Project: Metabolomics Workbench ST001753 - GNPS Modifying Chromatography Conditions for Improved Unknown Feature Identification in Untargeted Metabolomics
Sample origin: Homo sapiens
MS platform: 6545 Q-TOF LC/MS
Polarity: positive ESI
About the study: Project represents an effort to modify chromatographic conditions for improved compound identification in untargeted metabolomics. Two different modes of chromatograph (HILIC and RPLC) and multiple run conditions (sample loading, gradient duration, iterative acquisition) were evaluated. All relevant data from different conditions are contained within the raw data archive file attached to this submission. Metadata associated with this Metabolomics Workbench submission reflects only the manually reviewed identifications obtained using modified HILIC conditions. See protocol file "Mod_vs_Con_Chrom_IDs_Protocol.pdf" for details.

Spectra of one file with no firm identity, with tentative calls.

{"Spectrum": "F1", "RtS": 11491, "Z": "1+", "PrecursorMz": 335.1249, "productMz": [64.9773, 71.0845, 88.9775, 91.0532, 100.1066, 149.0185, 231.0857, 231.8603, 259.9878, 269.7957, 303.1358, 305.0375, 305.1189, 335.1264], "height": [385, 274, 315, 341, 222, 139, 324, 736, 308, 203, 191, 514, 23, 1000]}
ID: Best ion formula, uncertain: C19H20NaO4+. Much of the strong signal is not assigned to this ion.

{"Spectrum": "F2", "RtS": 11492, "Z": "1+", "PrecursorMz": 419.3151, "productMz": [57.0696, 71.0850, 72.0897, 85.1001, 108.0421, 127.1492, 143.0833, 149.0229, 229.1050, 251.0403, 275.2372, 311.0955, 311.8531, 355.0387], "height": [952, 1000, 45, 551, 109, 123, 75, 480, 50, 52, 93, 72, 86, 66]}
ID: C26H43O4+; most likely C26H42O4 as [M+H]+. No structure assigned. Class: Benzene and substituted derivatives. Confidence 0.95.
Ranked candidates for C26H42O4 [M+H]+: Diisononyl phthalate, CC(C)CCCCCCOC(=O)c1ccccc1C(=O)OCCCCCCC(C)C, p=0.30 | Bis(3,5,5-trimethylhexyl) phthalate, CC(CCOC(=O)c1ccccc1C(=O)OCCC(C)CC(C)(C)C)CC(C)(C)C, p=0.08 | Maxacalcitol, C=C1C(=CC=C2CCCC3(C)C2CCC3C(C)OCCC(C)(C)O)CC(O)CC1O, p=0.06 | bis(2,4-dimethylheptyl) benzene-1,2-dicarboxylate, CCCC(C)CC(C)COC(=O)c1ccccc1C(=O)OCC(C)CC(C)CCC, p=0.04 | CC(C)CCCCCCCOC(=O)c1ccccc1C(=O)OCCCCCC(C)C, p=0.03 | something else, p=0.49
Fragment ions: 57.0696 = C4H9+ | 71.0850 = C5H11+ | 85.1001 = C6H13+ | 149.0229 = C8H5O3+ | 275.2372 = C19H31O+

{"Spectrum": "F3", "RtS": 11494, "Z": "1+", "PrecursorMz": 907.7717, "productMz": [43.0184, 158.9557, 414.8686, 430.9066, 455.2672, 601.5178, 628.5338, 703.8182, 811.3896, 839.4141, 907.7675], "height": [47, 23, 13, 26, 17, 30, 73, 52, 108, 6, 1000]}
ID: Best ion formula, uncertain: C59H103O6+.

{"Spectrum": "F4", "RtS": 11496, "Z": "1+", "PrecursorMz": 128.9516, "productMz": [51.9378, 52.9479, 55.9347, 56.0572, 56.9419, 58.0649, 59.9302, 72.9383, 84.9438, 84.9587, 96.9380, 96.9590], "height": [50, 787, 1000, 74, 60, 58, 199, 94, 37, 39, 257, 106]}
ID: Likely inorganic or metal-containing ion. Confidence 0.80.

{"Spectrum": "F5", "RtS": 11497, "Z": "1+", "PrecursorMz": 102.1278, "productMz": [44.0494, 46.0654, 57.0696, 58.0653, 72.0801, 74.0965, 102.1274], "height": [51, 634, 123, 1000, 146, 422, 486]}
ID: [M+H]+ of C6H15N, probably Triethylamine, CCN(CC)CC. Class: Organonitrogen compounds. Confidence 0.80.
Ranked candidates for C6H15N [M+H]+: Triethylamine, CCN(CC)CC, p=0.80 | something else, p=0.20
Fragment ions: 44.0494 = C2H6N+ | 46.0654 = C2H8N+ | 57.0696 = C4H9+ | 58.0653 = C3H8N+ | 72.0801 = C4H10N+ | 74.0965 = C4H12N+ | 102.1274 = precursor

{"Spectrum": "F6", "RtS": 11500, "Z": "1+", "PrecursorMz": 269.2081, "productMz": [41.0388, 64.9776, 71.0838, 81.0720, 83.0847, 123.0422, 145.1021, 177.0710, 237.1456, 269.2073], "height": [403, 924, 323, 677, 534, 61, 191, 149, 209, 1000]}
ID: Fragments with one fitting formula: 41.0388 C3H5+. Formula: undetermined. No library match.

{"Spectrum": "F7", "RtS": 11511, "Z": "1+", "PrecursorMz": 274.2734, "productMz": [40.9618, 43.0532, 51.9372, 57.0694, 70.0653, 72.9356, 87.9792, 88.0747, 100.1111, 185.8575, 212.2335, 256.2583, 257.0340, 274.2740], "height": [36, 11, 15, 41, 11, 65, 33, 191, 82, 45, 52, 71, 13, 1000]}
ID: Composition C16H36NO2+; not identified further. Confidence 0.99.
Ranked candidates: Palmitic acid, CCCCCCCCCCCCCCCC(=O)O as [M+NH4]+, p=0.30 | Lauryldiethanolamine, CCCCCCCCCCCCN(CCO)CCO as [M+H]+, p=0.15 | something else, p=0.55
Fragment ions: 43.0532 = C3H7+ | 57.0694 = C4H9+ | 70.0653 = C4H8N+ | 88.0747 = C4H10NO+ | 100.1111 = C6H14N+ | 274.2740 = precursor

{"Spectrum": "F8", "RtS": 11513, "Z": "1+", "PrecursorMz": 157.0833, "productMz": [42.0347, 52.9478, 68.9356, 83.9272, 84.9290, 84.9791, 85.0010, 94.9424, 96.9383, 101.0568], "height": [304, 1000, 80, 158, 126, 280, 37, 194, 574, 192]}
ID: Likely inorganic or metal-containing ion. Confidence 0.80.

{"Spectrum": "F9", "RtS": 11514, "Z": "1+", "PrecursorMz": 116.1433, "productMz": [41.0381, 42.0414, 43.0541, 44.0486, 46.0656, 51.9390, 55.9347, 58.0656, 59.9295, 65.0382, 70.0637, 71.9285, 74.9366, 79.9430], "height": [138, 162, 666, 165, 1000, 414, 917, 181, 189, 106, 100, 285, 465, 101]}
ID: C7H18N+; most likely C7H17N as [M+H]+. No structure assigned. Much of the strong signal is not assigned to this ion.

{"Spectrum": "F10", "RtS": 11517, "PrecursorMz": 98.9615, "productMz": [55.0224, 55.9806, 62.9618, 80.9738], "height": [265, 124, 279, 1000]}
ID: Likely inorganic or metal-containing ion. Confidence 0.65.

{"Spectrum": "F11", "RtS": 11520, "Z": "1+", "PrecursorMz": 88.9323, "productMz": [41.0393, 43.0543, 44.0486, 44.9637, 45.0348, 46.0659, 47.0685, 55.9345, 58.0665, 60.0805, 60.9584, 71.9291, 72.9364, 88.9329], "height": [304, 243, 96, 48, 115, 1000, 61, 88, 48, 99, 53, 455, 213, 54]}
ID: Likely iron adduct ion: FeHO2+. Confidence 0.97.

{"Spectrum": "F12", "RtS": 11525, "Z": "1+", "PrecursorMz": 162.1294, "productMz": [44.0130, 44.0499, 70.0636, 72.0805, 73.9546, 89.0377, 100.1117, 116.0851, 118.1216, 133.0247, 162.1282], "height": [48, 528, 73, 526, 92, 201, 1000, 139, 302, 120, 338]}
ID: Fragments with one fitting formula: 100.1117 C6H14N+, 72.0805 C4H10N+, 44.0499 C2H6N+. Formula: undetermined. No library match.

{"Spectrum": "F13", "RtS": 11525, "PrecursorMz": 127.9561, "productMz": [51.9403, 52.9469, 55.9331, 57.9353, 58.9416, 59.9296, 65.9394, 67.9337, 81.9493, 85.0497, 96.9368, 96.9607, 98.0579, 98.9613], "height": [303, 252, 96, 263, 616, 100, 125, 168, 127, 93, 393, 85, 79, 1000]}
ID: Likely inorganic or metal-containing ion. Confidence 0.80.

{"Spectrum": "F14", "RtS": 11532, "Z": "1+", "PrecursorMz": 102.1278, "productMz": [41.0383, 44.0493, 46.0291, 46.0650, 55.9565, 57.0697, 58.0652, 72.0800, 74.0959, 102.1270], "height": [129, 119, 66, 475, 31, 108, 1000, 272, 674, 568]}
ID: [M+H]+ of C6H15N, probably Triethylamine, CCN(CC)CC. Class: Organonitrogen compounds. Confidence 0.80.
Ranked candidates for C6H15N [M+H]+: Triethylamine, CCN(CC)CC, p=0.80 | something else, p=0.20
Fragment ions: 41.0383 = C3H5+ | 44.0493 = C2H6N+ | 46.0650 = C2H8N+ | 57.0697 = C4H9+ | 58.0652 = C3H8N+ | 72.0800 = C4H10N+ | 74.0959 = C4H12N+ | 102.1270 = precursor

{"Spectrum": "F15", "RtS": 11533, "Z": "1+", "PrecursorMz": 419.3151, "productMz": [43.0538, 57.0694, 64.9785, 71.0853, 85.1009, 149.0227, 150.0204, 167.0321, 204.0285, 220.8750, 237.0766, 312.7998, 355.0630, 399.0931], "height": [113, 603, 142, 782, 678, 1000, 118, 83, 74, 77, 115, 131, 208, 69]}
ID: Best ion formula, uncertain: C26H43O4+. The call may need more than this one scan. Confidence 0.73.
Fragment ions: 43.0538 = C3H7+ | 57.0694 = C4H9+ | 71.0853 = C5H11+ | 85.1009 = C6H13+ | 149.0227 = C8H5O3+

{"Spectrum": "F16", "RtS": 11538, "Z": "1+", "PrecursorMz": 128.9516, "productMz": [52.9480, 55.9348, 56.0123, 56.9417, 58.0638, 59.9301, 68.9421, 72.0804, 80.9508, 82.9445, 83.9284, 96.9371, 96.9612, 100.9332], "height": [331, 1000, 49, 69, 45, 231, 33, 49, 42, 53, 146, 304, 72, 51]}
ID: Likely inorganic or metal-containing ion. Confidence 0.80.

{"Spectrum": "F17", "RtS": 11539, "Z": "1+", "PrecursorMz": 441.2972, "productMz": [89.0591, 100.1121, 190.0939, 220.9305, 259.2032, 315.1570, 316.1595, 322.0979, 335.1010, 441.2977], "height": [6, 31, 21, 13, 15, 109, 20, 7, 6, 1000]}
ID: C26H42NaO4+; most likely C26H42O4 as [M+Na]+. No structure assigned. Class: Benzene and substituted derivatives. Confidence 0.72.
Ranked candidates for C26H42O4 [M+Na]+: Diisononyl phthalate, CC(C)CCCCCCOC(=O)c1ccccc1C(=O)OCCCCCCC(C)C, p=0.30 | Bis(3,5,5-trimethylhexyl) phthalate, CC(CCOC(=O)c1ccccc1C(=O)OCCC(C)CC(C)(C)C)CC(C)(C)C, p=0.05 | bis(2,5-dimethylheptyl) benzene-1,2-dicarboxylate, CCC(C)CCC(C)COC(=O)c1ccccc1C(=O)OCC(C)CCC(C)CC, p=0.04 | bis(2-ethylheptyl) benzene-1,2-dicarboxylate, CCCCCC(CC)COC(=O)c1ccccc1C(=O)OCC(CC)CCCCC, p=0.04 | CCC(C)CCCCCOC(=O)c1ccccc1C(=O)OCC(C)CCC(C)CC, p=0.04 | something else, p=0.53
Fragment ions: 259.2032 = C16H28NaO+ | 315.1570 = C17H24NaO4+ | 441.2977 = precursor

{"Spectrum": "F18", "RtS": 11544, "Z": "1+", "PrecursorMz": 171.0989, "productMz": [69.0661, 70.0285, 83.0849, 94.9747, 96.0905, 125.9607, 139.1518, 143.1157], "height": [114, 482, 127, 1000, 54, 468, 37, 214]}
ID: Formula: undetermined. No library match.

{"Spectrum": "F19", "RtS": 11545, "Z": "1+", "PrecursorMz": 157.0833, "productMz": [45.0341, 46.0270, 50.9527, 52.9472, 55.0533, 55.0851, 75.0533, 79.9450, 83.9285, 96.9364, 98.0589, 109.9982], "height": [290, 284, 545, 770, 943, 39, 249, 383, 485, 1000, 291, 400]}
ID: Fragments with one fitting formula: 55.0533 C4H7+, 45.0341 C2H5O+. Formula: undetermined. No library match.

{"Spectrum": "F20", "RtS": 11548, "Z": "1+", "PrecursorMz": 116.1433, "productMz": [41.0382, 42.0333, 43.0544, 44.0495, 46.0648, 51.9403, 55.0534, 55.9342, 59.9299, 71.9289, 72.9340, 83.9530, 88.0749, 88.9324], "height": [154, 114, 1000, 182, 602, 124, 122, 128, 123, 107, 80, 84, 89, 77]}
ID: C7H18N+; most likely C7H17N as [M+H]+. No structure assigned. Class: Organonitrogen compounds. Confidence 0.89.
Ranked candidates for C7H17N [M+H]+: N,N-dimethylpentan-1-amine, CCCCCN(C)C, p=0.10 | something else, p=0.90
Fragment ions: 41.0382 = C3H5+ | 43.0544 = C3H7+ | 44.0495 = C2H6N+ | 46.0648 = C2H8N+ | 55.0534 = C4H7+

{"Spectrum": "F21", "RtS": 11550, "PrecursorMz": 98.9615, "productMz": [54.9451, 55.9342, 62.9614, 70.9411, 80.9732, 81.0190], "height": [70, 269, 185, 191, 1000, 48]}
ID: Likely inorganic or metal-containing ion. Confidence 0.80.

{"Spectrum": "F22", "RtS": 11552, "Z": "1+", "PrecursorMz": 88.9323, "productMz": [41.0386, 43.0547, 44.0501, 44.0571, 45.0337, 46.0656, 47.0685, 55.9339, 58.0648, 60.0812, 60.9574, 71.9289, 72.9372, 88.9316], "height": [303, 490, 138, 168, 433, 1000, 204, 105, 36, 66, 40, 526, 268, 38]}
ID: Likely iron adduct ion: FeHO2+. Confidence 0.97.

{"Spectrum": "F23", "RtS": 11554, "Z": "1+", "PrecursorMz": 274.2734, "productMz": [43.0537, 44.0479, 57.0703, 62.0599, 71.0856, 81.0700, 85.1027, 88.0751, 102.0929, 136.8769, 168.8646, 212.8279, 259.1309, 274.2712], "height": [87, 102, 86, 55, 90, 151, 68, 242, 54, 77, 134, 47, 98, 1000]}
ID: Fragments with one fitting formula: 88.0751 C4H10NO+, 71.0856 C5H11+, 62.0599 C2H8NO+, 57.0703 C4H9+, 43.0537 C3H7+. Formula: undetermined. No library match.

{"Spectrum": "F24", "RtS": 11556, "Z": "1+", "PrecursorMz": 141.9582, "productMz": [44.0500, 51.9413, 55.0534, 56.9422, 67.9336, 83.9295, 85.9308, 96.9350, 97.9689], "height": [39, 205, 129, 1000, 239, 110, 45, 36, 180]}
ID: Likely inorganic or metal-containing ion. Confidence 0.80.

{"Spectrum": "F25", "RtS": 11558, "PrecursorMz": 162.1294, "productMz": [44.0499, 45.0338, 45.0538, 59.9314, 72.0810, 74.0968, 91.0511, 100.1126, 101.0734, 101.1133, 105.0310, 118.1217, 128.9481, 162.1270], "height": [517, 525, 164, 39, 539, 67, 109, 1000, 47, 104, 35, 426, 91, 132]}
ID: Fragments with one fitting formula: 72.0810 C4H10N+, 44.0499 C2H6N+. Formula: undetermined. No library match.

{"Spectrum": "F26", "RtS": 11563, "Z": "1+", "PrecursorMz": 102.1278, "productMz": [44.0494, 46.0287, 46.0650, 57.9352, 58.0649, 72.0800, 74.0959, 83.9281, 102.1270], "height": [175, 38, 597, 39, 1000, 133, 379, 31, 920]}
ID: [M+H]+ of C6H15N, probably Triethylamine, CCN(CC)CC. Class: Organonitrogen compounds. Confidence 0.80.
Ranked candidates for C6H15N [M+H]+: Triethylamine, CCN(CC)CC, p=0.80 | something else, p=0.20
Fragment ions: 44.0494 = C2H6N+ | 46.0650 = C2H8N+ | 58.0649 = C3H8N+ | 72.0800 = C4H10N+ | 74.0959 = C4H12N+ | 102.1270 = precursor

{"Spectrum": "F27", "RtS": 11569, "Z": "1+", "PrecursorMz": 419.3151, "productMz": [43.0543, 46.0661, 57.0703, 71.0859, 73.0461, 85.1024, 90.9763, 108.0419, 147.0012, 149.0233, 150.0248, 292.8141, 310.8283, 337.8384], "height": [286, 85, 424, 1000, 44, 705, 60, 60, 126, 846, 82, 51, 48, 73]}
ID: Best ion formula, uncertain: C26H43O4+. The call may need more than this one scan. Confidence 0.75.
Fragment ions: 43.0543 = C3H7+ | 57.0703 = C4H9+ | 71.0859 = C5H11+ | 149.0233 = C8H5O3+

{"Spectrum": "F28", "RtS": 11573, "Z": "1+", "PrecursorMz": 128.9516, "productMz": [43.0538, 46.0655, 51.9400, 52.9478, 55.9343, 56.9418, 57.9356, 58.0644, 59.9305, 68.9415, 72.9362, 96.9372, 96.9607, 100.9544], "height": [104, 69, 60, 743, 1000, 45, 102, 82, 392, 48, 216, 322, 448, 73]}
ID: Likely inorganic or metal-containing ion. Confidence 0.80.

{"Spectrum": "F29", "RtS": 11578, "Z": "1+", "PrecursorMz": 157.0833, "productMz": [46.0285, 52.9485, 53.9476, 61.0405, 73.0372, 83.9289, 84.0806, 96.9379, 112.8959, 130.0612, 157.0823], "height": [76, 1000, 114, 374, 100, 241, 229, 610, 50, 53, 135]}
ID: Likely inorganic or metal-containing ion. Confidence 0.80.
